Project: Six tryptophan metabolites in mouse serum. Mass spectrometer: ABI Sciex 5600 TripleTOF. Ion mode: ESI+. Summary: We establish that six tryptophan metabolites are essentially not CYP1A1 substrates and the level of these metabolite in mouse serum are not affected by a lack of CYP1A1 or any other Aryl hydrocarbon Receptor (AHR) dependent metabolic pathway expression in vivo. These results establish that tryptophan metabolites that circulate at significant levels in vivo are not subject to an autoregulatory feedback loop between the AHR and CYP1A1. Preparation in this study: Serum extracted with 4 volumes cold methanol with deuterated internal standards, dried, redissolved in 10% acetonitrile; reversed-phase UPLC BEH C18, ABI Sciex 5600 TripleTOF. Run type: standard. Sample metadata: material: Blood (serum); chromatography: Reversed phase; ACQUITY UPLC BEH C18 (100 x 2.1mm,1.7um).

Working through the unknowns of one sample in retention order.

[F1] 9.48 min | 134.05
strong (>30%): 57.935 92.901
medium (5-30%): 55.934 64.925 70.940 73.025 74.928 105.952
Reads as inorganic or metal-containing ion.

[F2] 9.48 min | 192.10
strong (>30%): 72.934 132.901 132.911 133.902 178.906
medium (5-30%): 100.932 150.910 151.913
Reads as inorganic or metal-containing ion. This scan alone may not settle the call.

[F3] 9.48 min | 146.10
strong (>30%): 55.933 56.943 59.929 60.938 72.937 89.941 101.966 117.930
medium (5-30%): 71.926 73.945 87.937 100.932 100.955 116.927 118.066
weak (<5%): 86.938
Reads as inorganic or metal-containing ion.

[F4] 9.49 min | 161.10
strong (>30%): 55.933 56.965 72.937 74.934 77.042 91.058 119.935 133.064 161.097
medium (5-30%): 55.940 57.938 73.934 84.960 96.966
Reads as inorganic or metal-containing ion. This scan alone may not settle the call.

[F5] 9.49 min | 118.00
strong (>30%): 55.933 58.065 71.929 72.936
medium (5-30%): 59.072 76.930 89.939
Reads as inorganic or metal-containing ion.

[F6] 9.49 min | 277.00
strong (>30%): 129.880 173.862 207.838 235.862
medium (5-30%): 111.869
Reads as inorganic or metal-containing ion. This scan alone may not settle the call.

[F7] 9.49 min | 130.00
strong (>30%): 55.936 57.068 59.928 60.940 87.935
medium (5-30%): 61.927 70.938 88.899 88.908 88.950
Reads as inorganic or metal-containing ion. This scan alone may not settle the call.

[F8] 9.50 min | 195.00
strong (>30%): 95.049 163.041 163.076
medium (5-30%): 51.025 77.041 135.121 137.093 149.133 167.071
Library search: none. No formula scored well.
